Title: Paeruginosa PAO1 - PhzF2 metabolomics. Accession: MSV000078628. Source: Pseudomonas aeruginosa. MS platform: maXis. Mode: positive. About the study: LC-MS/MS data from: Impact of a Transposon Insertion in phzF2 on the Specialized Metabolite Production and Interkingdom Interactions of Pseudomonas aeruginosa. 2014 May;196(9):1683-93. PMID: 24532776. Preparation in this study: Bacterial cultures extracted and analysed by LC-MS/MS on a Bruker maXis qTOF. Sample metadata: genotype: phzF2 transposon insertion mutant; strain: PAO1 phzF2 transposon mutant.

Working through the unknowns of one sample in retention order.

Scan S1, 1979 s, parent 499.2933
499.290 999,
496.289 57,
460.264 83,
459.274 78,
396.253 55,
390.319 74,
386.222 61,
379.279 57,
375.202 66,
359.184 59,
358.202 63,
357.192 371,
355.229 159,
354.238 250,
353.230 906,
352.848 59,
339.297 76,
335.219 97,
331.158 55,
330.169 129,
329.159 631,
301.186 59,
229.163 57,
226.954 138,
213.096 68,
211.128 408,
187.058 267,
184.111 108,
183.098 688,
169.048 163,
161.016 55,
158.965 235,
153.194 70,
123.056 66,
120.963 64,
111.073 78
Tentatively CCCCCCCC(CC(=O)O)OC(=O)CC(CCCCC)OC1OC(C)C(O)C(O)C1O or a related isomer (C24H44O9, [M+Na]+). Likely class: Fatty Acyls.
Chance of each structure for C24H44O9 [M+Na]+: CCCCCCCC(CC(=O)O)OC(=O)CC(CCCCC)OC1OC(C)C(O)C(O)C1O: 0.14; CCCCCCCC(CC(=O)OC(CCCCC)CC(=O)O)OC1OC(C)C(O)C(O)C1O (in silico): 0.05; not listed: 0.81
Peak assignments: 183.098 = C8H16NaO3+; 213.096 = C7H17O7+; 335.219 = C18H32NaO4+; 353.230 = C18H34NaO5+; 355.229 = C23H31O3+; 379.279 = C21H40NaO4+; 499.290 = precursor

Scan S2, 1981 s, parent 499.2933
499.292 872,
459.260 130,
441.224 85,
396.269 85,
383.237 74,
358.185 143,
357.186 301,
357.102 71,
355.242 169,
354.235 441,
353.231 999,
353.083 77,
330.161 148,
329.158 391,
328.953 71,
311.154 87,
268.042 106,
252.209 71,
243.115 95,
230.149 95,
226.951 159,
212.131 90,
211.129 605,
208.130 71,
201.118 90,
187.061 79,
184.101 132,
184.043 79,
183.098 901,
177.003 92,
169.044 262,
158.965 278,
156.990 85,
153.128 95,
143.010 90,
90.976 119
Tentatively CCCCCCCC(CC(=O)O)OC(=O)CC(CCCCC)OC1OC(C)C(O)C(O)C1O or a related isomer (C24H44O9, [M+Na]+). Likely class: Fatty Acyls.
Chance of each structure for C24H44O9 [M+Na]+: CCCCCCCC(CC(=O)O)OC(=O)CC(CCCCC)OC1OC(C)C(O)C(O)C1O: 0.14; CCCCCCCC(CC(=O)OC(CCCCC)CC(=O)O)OC1OC(C)C(O)C(O)C1O (in silico): 0.05; not listed: 0.81
Peak assignments: 153.128 = C10H17O+; 177.003 = C5H5O7+; 183.098 = C8H16NaO3+; 187.061 = C8H11O5+; 211.129 = C10H20NaO3+; 353.231 = C18H34NaO5+; 355.242 = C18H36NaO5+; 357.186 = C16H30NaO7+; 383.237 = C19H36NaO6+; 499.292 = precursor

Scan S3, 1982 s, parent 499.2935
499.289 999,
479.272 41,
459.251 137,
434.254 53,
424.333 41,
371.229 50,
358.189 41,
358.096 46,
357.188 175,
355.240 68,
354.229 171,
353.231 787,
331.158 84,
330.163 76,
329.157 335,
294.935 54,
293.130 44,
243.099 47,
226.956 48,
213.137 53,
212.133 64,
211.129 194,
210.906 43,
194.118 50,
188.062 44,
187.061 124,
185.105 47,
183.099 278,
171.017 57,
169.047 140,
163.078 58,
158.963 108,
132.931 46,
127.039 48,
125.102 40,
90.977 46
Tentatively CCCCCCCC(CC(=O)O)OC(=O)CC(CCCCC)OC1OC(C)C(O)C(O)C1O or a related isomer (C24H44O9, [M+Na]+). Likely class: Fatty Acyls.
Chance of each structure for C24H44O9 [M+Na]+: CCCCCCCC(CC(=O)O)OC(=O)CC(CCCCC)OC1OC(C)C(O)C(O)C1O: 0.14; CCCCCCCC(CC(=O)OC(CCCCC)CC(=O)O)OC1OC(C)C(O)C(O)C1O (in silico): 0.05; not listed: 0.81
Peak assignments: 127.039 = C6H7O3+; 169.047 = C6H10NaO4+; 183.099 = C8H16NaO3+; 187.061 = C8H11O5+; 211.129 = C10H20NaO3+; 371.229 = C16H35O9+; 499.289 = precursor

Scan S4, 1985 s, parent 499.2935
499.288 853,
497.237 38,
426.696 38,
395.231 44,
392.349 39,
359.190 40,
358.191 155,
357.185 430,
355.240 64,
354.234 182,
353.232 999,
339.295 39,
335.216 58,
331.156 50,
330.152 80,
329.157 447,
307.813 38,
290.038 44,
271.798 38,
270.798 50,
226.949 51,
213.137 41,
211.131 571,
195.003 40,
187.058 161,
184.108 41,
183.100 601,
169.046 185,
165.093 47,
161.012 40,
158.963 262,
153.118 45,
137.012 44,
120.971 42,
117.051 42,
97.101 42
Tentatively CCCCCCCC(CC(=O)O)OC(=O)CC(CCCCC)OC1OC(C)C(O)C(O)C1O or a related isomer (C24H44O9, [M+Na]+). Likely class: Fatty Acyls.
Chance of each structure for C24H44O9 [M+Na]+: CCCCCCCC(CC(=O)O)OC(=O)CC(CCCCC)OC1OC(C)C(O)C(O)C1O: 0.14; CCCCCCCC(CC(=O)OC(CCCCC)CC(=O)O)OC1OC(C)C(O)C(O)C1O (in silico): 0.05; not listed: 0.81
Peak assignments: 97.101 = C7H13+; 169.046 = C6H10NaO4+; 183.100 = C8H16NaO3+; 187.058 = C6H12NaO5+; 395.231 = C18H35O9+; 499.288 = precursor

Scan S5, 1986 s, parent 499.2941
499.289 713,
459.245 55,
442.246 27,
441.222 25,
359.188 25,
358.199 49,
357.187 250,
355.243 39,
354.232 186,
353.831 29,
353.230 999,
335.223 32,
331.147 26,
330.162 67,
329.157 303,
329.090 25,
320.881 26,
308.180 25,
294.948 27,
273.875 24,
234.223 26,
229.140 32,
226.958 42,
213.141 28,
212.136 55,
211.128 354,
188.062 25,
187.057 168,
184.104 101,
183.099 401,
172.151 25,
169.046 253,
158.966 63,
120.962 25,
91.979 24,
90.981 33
Tentatively CCCCCCCC(CC(=O)O)OC(=O)CC(CCCCC)OC1OC(C)C(O)C(O)C1O or a related isomer (C24H44O9, [M+Na]+). Likely class: Fatty Acyls.
Chance of each structure for C24H44O9 [M+Na]+: CCCCCCCC(CC(=O)O)OC(=O)CC(CCCCC)OC1OC(C)C(O)C(O)C1O: 0.14; CCCCCCCC(CC(=O)OC(CCCCC)CC(=O)O)OC1OC(C)C(O)C(O)C1O (in silico): 0.05; not listed: 0.81
Peak assignments: 169.046 = C6H10NaO4+; 183.099 = C8H16NaO3+; 187.057 = C6H12NaO5+; 353.230 = C18H34NaO5+; 357.187 = C16H30NaO7+; 499.289 = precursor

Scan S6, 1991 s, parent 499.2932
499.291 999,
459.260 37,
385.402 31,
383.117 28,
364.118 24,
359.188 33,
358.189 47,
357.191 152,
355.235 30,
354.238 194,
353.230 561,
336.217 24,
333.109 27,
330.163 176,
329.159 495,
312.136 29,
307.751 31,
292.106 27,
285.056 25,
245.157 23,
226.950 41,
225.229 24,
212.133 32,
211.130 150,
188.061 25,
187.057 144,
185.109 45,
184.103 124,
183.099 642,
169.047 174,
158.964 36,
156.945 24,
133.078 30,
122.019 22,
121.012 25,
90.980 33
Tentatively CCCCCCCC(CC(=O)O)OC(=O)CC(CCCCC)OC1OC(C)C(O)C(O)C1O or a related isomer (C24H44O9, [M+Na]+). Likely class: Fatty Acyls.
Chance of each structure for C24H44O9 [M+Na]+: CCCCCCCC(CC(=O)O)OC(=O)CC(CCCCC)OC1OC(C)C(O)C(O)C1O: 0.14; CCCCCCCC(CC(=O)OC(CCCCC)CC(=O)O)OC1OC(C)C(O)C(O)C1O (in silico): 0.05; not listed: 0.81
Peak assignments: 90.980 = C3NaO2+; 169.047 = C6H10NaO4+; 183.099 = C8H16NaO3+; 187.057 = C6H12NaO5+; 211.130 = C10H20NaO3+; 353.230 = C18H34NaO5+; 499.291 = precursor

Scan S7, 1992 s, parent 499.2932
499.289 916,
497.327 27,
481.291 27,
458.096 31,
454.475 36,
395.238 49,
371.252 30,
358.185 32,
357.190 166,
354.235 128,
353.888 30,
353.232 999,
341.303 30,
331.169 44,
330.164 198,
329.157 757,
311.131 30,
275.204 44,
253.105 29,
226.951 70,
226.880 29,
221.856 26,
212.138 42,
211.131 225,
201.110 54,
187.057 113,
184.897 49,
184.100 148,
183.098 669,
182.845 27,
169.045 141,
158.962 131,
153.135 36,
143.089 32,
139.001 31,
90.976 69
Tentatively CCCCCCCC(CC(=O)O)OC(=O)CC(CCCCC)OC1OC(C)C(O)C(O)C1O or a related isomer (C24H44O9, [M+Na]+). Likely class: Fatty Acyls.
Chance of each structure for C24H44O9 [M+Na]+: CCCCCCCC(CC(=O)O)OC(=O)CC(CCCCC)OC1OC(C)C(O)C(O)C1O: 0.14; CCCCCCCC(CC(=O)OC(CCCCC)CC(=O)O)OC1OC(C)C(O)C(O)C1O (in silico): 0.05; not listed: 0.81
Peak assignments: 183.098 = C8H16NaO3+; 187.057 = C6H12NaO5+; 211.131 = C10H20NaO3+; 395.238 = C20H36NaO6+; 499.289 = precursor

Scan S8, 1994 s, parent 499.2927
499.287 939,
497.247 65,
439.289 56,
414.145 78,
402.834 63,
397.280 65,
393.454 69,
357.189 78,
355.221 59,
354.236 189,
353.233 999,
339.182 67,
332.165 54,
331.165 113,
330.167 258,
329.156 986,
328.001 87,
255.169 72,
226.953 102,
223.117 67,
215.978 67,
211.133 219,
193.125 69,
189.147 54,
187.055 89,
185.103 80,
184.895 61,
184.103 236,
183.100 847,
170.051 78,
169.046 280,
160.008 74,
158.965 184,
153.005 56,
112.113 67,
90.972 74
Tentatively CCCCCCCC(CC(=O)O)OC(=O)CC(CCCCC)OC1OC(C)C(O)C(O)C1O or a related isomer (C24H44O9, [M+Na]+).
Chance of each structure for C24H44O9 [M+Na]+: CCCCCCCC(CC(=O)O)OC(=O)CC(CCCCC)OC1OC(C)C(O)C(O)C1O: 0.14; CCCCCCCC(CC(=O)OC(CCCCC)CC(=O)O)OC1OC(C)C(O)C(O)C1O (in silico): 0.05; not listed: 0.81
Peak assignments: 169.046 = C6H10NaO4+; 183.100 = C8H16NaO3+; 189.147 = C10H21O3+; 211.133 = C12H19O3+; 223.117 = C9H19O6+; 329.156 = C14H26NaO7+; 397.280 = C19H41O8+; 439.289 = C21H43O9+; 499.287 = precursor

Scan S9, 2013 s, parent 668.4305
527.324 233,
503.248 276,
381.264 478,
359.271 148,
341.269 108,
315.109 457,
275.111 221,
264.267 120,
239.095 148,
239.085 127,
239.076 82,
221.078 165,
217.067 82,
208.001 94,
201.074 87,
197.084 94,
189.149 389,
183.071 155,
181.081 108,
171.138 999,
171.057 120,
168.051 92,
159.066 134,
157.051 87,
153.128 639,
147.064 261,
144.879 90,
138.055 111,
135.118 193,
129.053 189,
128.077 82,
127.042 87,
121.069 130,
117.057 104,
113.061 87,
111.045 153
Likely formula C32H58O13 ([M+NH4]+, ion C32H62NO13+).
Chance of each structure for C32H58O13 [M+NH4]+: Rha-Rha-C10-C10, CCCCCCCC(CC(=O)O)OC(=O)CC(CCCCCCC)OC1OC(C)C(O)C(O)C1OC1OC(C)C(O)C(O)C1O: 0.47; CCCCCCCC(CC(=O)O)OC(=O)CC(CCCCCCC)OC1OC(C)C(O)C(OC2OC(C)C(O)C(O)C2O)C1O: 0.12; not listed: 0.41
Peak assignments: 111.045 = C6H7O2+; 113.061 = C6H9O2+; 129.053 = C6H9O3+; 135.118 = C10H15+; 147.064 = C6H11O4+; 153.128 = C10H17O+; 157.051 = C7H9O4+; 159.066 = C7H11O4+; 168.051 = C4H10NO6+; 171.138 = C10H19O2+; 189.149 = C10H21O3+; 217.067 = C16H9O+; 239.076 = C8H15O8+; 239.085 = C19H11+; 264.267 = C18H34N+; 275.111 = C12H19O7+; 315.109 = C14H19O8+; 341.269 = C20H37O4+; 359.271 = C27H35+

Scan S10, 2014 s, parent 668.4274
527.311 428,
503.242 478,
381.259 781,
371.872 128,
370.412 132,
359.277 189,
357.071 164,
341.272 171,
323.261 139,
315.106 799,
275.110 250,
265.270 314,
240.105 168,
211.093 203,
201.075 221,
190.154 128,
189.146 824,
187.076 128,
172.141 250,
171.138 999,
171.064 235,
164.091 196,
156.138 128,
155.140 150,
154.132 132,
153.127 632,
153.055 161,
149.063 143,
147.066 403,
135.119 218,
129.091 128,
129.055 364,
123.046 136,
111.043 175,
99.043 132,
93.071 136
Likely formula C32H58O13 ([M+NH4]+, ion C32H62NO13+).
Chance of each structure for C32H58O13 [M+NH4]+: Rha-Rha-C10-C10, CCCCCCCC(CC(=O)O)OC(=O)CC(CCCCCCC)OC1OC(C)C(O)C(O)C1OC1OC(C)C(O)C(O)C1O: 0.47; CCCCCCCC(CC(=O)O)OC(=O)CC(CCCCCCC)OC1OC(C)C(O)C(OC2OC(C)C(O)C(O)C2O)C1O: 0.12; not listed: 0.41
Peak assignments: 93.071 = C7H9+; 99.043 = C5H7O2+; 111.043 = C6H7O2+; 123.046 = C7H7O2+; 129.055 = C6H9O3+; 129.091 = C7H13O2+; 147.066 = C6H11O4+; 153.055 = C8H9O3+; 153.127 = C10H17O+; 156.138 = C9H18NO+; 164.091 = C6H14NO4+; 171.064 = C8H11O4+; 171.138 = C10H19O2+; 187.076 = C12H11O2+; 201.075 = C9H13O5+; 275.110 = C12H19O7+; 315.106 = C14H19O8+; 359.277 = C20H39O5+; 527.311 = C24H47O12+

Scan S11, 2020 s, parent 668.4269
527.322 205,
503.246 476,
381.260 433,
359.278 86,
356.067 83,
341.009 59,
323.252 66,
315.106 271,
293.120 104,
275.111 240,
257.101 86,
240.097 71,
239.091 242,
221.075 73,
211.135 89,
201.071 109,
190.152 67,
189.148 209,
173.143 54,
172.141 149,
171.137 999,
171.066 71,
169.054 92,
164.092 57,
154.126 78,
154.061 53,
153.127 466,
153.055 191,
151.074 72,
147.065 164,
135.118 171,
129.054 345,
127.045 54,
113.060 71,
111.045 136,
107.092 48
Likely formula C32H58O13 ([M+NH4]+, ion C32H62NO13+).
Chance of each structure for C32H58O13 [M+NH4]+: Rha-Rha-C10-C10, CCCCCCCC(CC(=O)O)OC(=O)CC(CCCCCCC)OC1OC(C)C(O)C(O)C1OC1OC(C)C(O)C(O)C1O: 0.47; CCCCCCCC(CC(=O)O)OC(=O)CC(CCCCCCC)OC1OC(C)C(O)C(OC2OC(C)C(O)C(O)C2O)C1O: 0.12; not listed: 0.41
Peak assignments: 111.045 = C6H7O2+; 113.060 = C6H9O2+; 129.054 = C6H9O3+; 135.118 = C10H15+; 147.065 = C6H11O4+; 151.074 = C9H11O2+; 153.055 = C8H9O3+; 153.127 = C10H17O+; 164.092 = C6H14NO4+; 171.066 = C8H11O4+; 171.137 = C10H19O2+; 189.148 = C10H21O3+; 201.071 = C16H9+; 211.135 = C12H19O3+; 239.091 = C12H15O5+; 257.101 = C12H17O6+; 275.111 = C12H19O7+; 315.106 = C14H19O8+; 359.278 = C20H39O5+

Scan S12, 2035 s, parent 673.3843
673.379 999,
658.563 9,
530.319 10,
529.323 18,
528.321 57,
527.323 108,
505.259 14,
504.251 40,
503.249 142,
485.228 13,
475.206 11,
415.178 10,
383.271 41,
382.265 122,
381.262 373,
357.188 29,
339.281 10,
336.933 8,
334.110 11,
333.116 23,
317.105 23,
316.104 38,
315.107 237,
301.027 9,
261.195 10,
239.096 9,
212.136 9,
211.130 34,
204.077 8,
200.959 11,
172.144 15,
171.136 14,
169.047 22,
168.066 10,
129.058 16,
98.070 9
Tentatively Rha-Rha-C10-C10, CCCCCCCC(CC(=O)O)OC(=O)CC(CCCCCCC)OC1OC(C)C(O)C(O)C1OC1OC(C)C(O)C(O)C1O or a related isomer (C32H58O13, [M+Na]+).
Chance of each structure for C32H58O13 [M+Na]+: Rha-Rha-C10-C10, CCCCCCCC(CC(=O)O)OC(=O)CC(CCCCCCC)OC1OC(C)C(O)C(O)C1OC1OC(C)C(O)C(O)C1O: 0.39; CCCCCCCC(CC(=O)O)OC(=O)CC(CCCCCCC)OC1OC(C)C(O)C(OC2OC(C)C(O)C(O)C2O)C1O: 0.06; CCCCCCCC(CC(=O)O)OC(=O)CC(CCCCCCC)OC1(OC2OC(C)C(O)C(O)C2O)COC(C)C(O)C1O: 0.05; CCCCCC(C)C(CC(=O)O)OC(=O)CC(OC1OC(C)C(O)C(O)C1OC1OC(C)C(O)C(O)C1O)C(C)CCCCC: 0.04; not listed: 0.46
Peak assignments: 169.047 = C6H10NaO4+; 211.130 = C10H20NaO3+; 317.105 = C17H17O6+; 673.379 = precursor

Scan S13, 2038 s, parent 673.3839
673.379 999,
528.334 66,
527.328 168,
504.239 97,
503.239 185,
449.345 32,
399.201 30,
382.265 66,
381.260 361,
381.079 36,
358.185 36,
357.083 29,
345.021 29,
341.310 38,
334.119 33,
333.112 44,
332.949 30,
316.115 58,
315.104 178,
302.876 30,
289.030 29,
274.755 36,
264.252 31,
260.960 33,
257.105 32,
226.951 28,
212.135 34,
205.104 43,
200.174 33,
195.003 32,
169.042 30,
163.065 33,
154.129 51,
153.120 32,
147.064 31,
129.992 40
The ion is C32H58NaO13+. This scan alone may not settle the call.

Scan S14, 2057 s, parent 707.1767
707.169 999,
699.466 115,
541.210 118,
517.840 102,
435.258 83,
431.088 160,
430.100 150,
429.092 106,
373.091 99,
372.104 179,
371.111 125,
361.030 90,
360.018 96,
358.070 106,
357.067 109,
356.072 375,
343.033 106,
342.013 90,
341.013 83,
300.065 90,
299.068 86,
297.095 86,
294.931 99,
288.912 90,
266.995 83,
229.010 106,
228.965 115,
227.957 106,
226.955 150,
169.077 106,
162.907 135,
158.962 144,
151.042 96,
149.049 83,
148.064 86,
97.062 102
Ranked ion formulas (unconfirmed): C30H37NaO16P+ 0.17.

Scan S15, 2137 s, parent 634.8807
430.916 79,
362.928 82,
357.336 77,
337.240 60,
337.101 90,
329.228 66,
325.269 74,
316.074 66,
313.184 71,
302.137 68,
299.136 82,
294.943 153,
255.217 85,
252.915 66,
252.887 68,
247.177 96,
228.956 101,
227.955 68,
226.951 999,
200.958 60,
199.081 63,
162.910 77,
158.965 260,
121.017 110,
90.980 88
Reads as inorganic or metal-containing ion.

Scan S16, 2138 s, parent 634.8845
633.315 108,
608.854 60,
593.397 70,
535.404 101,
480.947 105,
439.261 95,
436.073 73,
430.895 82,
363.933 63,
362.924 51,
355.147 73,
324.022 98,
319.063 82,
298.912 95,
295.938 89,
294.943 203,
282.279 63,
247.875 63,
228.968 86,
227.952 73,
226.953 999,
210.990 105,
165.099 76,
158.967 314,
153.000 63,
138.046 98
Reads as inorganic or metal-containing ion. This scan alone may not settle the call.
